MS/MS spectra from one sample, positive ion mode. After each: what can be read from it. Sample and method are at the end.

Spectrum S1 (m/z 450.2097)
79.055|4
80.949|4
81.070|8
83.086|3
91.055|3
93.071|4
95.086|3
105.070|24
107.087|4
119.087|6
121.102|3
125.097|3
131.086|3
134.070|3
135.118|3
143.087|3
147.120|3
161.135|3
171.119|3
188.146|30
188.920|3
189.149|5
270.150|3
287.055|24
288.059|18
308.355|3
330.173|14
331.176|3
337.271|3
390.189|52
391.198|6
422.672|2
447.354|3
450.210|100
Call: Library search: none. Formula: undetermined. Precursor loses C2H4O2 to 390.189. Fragments with one fitting formula: 105.070 C8H9+, 93.071 C7H9+, 81.070 C6H9+. RT 270 s.

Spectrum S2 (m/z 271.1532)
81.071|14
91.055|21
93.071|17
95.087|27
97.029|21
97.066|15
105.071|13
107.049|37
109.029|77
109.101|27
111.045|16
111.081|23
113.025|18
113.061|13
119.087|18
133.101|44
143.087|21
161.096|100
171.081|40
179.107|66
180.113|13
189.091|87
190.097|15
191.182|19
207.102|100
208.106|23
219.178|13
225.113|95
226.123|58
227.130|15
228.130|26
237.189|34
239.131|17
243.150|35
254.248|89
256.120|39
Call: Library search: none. Formula: undetermined. Precursor loses C2H6O to 225.113, C6H10O5 to 109.101. Fragments with one fitting formula: 133.101 C10H13+, 111.081 C7H11O+, 109.101 C8H13+, 109.029 C6H5O2+, 107.049 C7H7O+. RT 272 s.

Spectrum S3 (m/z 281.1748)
79.055|2
81.066|2
81.070|11 [C6H9+]
82.946|3
83.086|2
95.086|5 [C7H11+]
97.102|2
107.086|16 [C8H11+]
109.066|6
109.102|5
111.044|11 [C6H7O2+]
119.087|6
125.061|7
135.082|5
137.060|100 [C8H9O2+]
138.063|14
143.087|2
149.098|2
151.076|4
175.151|7
185.135|8
203.143|10 [C14H19O+ (loss of C2H6O3)]
213.128|9 [C15H17O+ (loss of CH8O3)]
216.954|5
221.157|6
231.142|6
234.964|3
249.125|2
249.148|37 [C15H21O3+ (loss of CH4O)]
250.155|8
267.159|38 [C15H23O4+ (loss of CH2)]
268.167|8
281.178|9 [precursor]
Call: Ion C16H25O4+, likely [M+H]+ of C16H24O4; structure open. RT 273 s.

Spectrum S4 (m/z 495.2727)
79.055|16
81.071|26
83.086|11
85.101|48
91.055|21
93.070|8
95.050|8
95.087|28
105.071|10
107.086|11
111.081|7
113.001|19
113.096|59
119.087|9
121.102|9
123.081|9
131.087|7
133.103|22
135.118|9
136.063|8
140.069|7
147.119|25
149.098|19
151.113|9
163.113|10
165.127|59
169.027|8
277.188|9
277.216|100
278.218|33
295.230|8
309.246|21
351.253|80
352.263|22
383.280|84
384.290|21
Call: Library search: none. Formula: undetermined. Fragments with one fitting formula: 165.127 C11H17O+, 123.081 C8H11O+, 113.096 C7H13O+, 111.081 C7H11O+, 107.086 C8H11+, 95.050 C6H7O+, 93.070 C7H9+, 85.101 C6H13+, 83.086 C6H11+, 79.055 C6H7+. RT 273 s.

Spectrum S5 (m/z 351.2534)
79.055|20 [C6H7+]
81.070|43 [C6H9+]
83.086|12 [C6H11+]
90.977|32
91.055|22 [C7H7+]
93.070|51 [C7H9+]
95.050|10 [C6H7O+]
95.086|32 [C7H11+]
97.066|5 [C6H9O+]
99.081|30 [C6H11O+]
102.092|6
105.071|24
107.086|29 [C8H11+]
109.066|7 [C7H9O+]
109.103|18
111.082|9
113.097|6 [C7H13O+]
119.087|22
121.103|27
123.118|8 [C9H15+]
124.088|8
133.103|23
135.117|38 [C10H15+]
147.119|9
148.088|9
149.134|16
151.114|22
161.134|24
179.143|100 [C12H19O+]
180.149|8
230.140|75
259.208|9
260.214|5
277.215|42 [C18H29O2+ (loss of C3H6O2)]
278.224|6
287.058|5
Call: Tentative composition C21H35O4+. This scan alone may not settle the call. RT 273 s.

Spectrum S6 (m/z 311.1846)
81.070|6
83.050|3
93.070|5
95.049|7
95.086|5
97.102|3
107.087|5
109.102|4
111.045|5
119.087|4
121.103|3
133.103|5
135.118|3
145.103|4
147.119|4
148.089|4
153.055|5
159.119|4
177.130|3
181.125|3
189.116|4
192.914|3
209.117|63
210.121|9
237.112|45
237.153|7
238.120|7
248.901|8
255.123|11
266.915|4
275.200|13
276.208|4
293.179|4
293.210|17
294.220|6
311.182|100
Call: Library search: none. Candidate ion formulas, none certain: C17H27O5+, score 0.16. Precursor loses C4H8 to 255.123. Fragments with one fitting formula: 153.055 C8H9O3+, 95.086 C7H11+, 95.049 C6H7O+, 93.070 C7H9+, 81.070 C6H9+. RT 274 s.

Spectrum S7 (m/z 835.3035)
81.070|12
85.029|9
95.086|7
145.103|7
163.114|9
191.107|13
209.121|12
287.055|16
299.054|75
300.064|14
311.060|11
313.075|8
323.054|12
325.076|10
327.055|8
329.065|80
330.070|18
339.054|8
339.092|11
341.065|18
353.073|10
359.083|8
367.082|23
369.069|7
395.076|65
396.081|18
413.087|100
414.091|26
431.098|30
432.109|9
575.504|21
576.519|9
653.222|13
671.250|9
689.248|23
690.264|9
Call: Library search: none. Formula: undetermined. Precursor loses C6H10O4 to 689.248. Fragments with one fitting formula: 81.070 C6H9+. RT 274 s.

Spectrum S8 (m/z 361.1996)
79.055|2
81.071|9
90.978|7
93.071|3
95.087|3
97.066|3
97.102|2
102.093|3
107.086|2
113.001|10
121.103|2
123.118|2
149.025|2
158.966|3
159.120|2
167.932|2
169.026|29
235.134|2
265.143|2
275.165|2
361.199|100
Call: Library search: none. Formula: undetermined. Fragments with one fitting formula: 107.086 C8H11+, 79.055 C6H7+. RT 275 s.

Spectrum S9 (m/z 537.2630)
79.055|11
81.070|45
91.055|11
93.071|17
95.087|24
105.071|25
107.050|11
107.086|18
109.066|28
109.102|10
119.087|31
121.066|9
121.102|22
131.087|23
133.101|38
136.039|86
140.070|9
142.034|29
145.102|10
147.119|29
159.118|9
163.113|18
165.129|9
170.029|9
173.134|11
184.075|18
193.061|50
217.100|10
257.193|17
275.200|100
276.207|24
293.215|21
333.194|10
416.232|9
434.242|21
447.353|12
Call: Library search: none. Formula: undetermined. Fragments with one fitting formula: 133.101 C10H13+, 109.102 C8H13+, 107.086 C8H11+, 93.071 C7H9+, 91.055 C7H7+, 81.070 C6H9+, 79.055 C6H7+. RT 276 s.

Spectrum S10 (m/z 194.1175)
93.070|2
95.049|4 [C6H7O+ (loss of C5H9NO)]
95.086|3
107.049|4 [C7H7O+ (loss of C4H9NO)]
107.086|2
109.101|5 [C8H13+ (loss of C3H3NO2)]
110.060|3 [C6H8NO+ (loss of C5H8O)]
111.080|2
113.964|11
122.060|4 [C7H8NO+ (loss of C4H8O)]
123.044|3
131.974|5
135.044|57 [C8H7O2+ (loss of C3H9N)]
136.048|5
137.048|3
139.063|3
139.075|2
140.071|5 [C7H10NO2+ (loss of C4H6)]
149.133|4
150.055|50 [C8H8NO2+ (loss of C3H8)]
166.050|5
167.143|2
178.050|71
194.118|100 [precursor]
Call: The ion is C11H16NO2+. RT 276 s.

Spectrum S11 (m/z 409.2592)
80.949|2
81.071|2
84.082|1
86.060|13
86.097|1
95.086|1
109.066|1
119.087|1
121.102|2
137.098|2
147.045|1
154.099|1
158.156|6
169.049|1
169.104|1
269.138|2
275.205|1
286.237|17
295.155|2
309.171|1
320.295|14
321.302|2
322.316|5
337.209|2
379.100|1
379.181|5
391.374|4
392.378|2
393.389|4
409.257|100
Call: Tentative composition C23H37O6+. This scan alone may not settle the call. RT 277 s.

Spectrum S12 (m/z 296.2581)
79.054|12 [C6H7+]
80.050|4
81.070|12 [C6H9+]
82.065|12 [C5H8N+]
83.086|3
84.961|4
91.054|11 [C7H7+]
93.070|13 [C7H9+]
94.065|4 [C6H8N+]
95.086|12 [C7H11+]
105.070|8 [C8H9+]
107.086|8 [C8H11+]
109.101|5 [C8H13+]
117.070|5 [C9H9+]
119.086|10 [C9H11+]
121.101|7 [C9H13+]
123.082|3
131.087|6
133.065|71 [C9H9O+]
133.103|4
134.070|6
134.098|3
145.103|3
158.928|4
176.941|5
204.934|7
214.918|4
222.944|3
232.928|31
246.225|3
248.237|13 [C17H30N+ (loss of CH4O2)]
250.939|18
260.237|9 [C18H30N+ (loss of 2 H2O)]
278.219|5
278.247|100 [C18H32NO+ (loss of H2O)]
279.251|26
Call: Tentatively the lipid SPB 18:3;O2 (C18H33NO2, [M+H]+). RT 277 s.

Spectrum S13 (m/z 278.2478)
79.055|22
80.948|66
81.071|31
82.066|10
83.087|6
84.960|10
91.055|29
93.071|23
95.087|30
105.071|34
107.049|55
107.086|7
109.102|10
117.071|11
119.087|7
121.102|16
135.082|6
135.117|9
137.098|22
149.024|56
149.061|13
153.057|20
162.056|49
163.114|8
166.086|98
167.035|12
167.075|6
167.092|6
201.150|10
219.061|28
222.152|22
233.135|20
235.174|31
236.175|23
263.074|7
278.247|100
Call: The ion is C18H32NO+. This scan alone may not settle the call. RT 277 s.

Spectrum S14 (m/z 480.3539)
81.034|5 [C5H5O+]
81.070|7 [C6H9+]
84.044|11 [C4H6NO+]
85.028|10 [C4H5O2+]
86.060|13 [C4H8NO+]
95.086|4 [C7H11+]
97.028|7 [C5H5O2+]
102.055|26 [C4H8NO2+]
104.071|17 [C4H10NO2+]
127.040|5
140.070|11 [C7H10NO2+]
188.094|11
204.087|7 [C8H14NO5+]
206.102|30 [C8H16NO5+]
207.109|5
224.113|43 [C8H18NO6+]
225.120|4
264.272|5
265.257|4
282.279|17 [C18H36NO+]
283.286|4
300.289|19 [C18H38NO2+]
301.298|6
318.300|62 [C18H40NO3+]
319.304|16
324.290|8
342.300|8 [C20H40NO3+]
360.311|26 [C20H42NO4+]
361.315|8
362.268|8 [C22H36NO3+]
426.321|7 [C24H44NO5+ (loss of 3 H2O)]
444.332|12 [C24H46NO6+ (loss of 2 H2O)]
445.343|4
462.342|20 [C24H48NO7+ (loss of H2O)]
463.350|7
480.353|100 [precursor]
Call: Ion C24H50NO8+, likely [M+H]+ of C24H49NO8; structure open. This scan alone may not settle the call. RT 278 s.

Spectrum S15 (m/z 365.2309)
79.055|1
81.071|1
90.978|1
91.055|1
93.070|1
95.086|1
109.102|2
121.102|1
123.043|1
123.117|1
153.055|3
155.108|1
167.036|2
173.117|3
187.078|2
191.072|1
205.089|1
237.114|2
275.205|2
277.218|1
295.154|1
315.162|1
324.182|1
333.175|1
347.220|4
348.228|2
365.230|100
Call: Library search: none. Formula: undetermined. Precursor loses H2O to 347.220. Fragments with one fitting formula: 173.117 C9H17O3+, 153.055 C8H9O3+, 123.117 C9H15+, 121.102 C9H13+, 95.086 C7H11+, 93.070 C7H9+, 91.055 C7H7+, 79.055 C6H7+. Often a marker: 91.055 (benzyl or tropylium); isomers are possible. RT 278 s.

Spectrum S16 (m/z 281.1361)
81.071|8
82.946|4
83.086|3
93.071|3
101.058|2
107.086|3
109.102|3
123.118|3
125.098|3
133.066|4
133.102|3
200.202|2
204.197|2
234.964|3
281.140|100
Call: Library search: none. Formula: undetermined. Fragments with one fitting formula: 109.102 C8H13+, 107.086 C8H11+, 93.071 C7H9+, 83.086 C6H11+, 81.071 C6H9+. RT 279 s.

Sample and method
Sample origin: Zea mays with Bacillus subtilis
MS platform: Q-Exactive
Preparation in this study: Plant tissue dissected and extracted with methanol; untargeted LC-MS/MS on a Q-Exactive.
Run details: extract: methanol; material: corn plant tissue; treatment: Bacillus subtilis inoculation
Title: Corn-Bacillus Interaction V
Tags: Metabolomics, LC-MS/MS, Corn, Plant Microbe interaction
